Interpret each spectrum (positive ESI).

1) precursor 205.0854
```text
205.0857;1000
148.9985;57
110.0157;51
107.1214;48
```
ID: Tentative composition C12H13O3+. Observed at 768 s.

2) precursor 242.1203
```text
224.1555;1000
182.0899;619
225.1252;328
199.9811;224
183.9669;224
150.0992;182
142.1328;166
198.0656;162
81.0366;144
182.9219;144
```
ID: Tentative composition C12H20NO2S+. This scan alone may not settle the call. Much of the strong signal is not assigned to this ion. Observed at 771 s.

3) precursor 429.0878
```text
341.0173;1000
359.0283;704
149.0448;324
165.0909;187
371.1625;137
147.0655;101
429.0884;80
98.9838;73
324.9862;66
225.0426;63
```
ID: Likely siloxane background ion. Confidence 0.95. Observed at 772 s.

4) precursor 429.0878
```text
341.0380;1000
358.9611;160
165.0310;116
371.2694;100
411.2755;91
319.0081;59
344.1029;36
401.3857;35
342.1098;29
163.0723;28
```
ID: Likely siloxane background ion. This scan alone may not settle the call. Confidence 0.93. Observed at 773 s.

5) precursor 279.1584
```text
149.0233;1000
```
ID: Ion C16H23O4+, likely [M+H]+ of C16H22O4; structure open. Confidence 0.86. Observed at 775 s.
Peaks:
- 149.0233 = C8H5O3+ (loss of C8H18O)
Structure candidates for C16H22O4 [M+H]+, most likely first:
- Dibutyl phthalate, CCCCOC(=O)c1ccccc1C(=O)OCCCC: 0.32
- Diisobutyl phthalate, CC(C)COC(=O)c1ccccc1C(=O)OCC(C)C: 0.07
- Octyl hydrogen phthalate, CCCCCCCCOC(=O)c1ccccc1C(=O)O: 0.06
- not listed: 0.55

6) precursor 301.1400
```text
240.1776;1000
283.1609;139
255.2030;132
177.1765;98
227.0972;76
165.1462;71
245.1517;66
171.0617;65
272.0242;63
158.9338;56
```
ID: The ion is C16H22NaO4+. This ion alone may not settle the call. Observed at 776 s.

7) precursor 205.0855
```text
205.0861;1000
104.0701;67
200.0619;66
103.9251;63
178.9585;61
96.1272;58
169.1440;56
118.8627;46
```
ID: Tentative composition C12H13O3+. This scan alone may not settle the call. Observed at 776 s.

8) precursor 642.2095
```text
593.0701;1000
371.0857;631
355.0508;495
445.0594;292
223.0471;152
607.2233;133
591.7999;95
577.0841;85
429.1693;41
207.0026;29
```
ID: Likely siloxane background ion. This scan alone may not settle the call. Confidence 0.93. Observed at 786 s.

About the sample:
Organism: Homo sapiens
MS platform: LTQ Velos ETD
Method: LC-MS/MS lipidomics positive mode
Clinical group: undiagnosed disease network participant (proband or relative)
Material: blood plasma
Project: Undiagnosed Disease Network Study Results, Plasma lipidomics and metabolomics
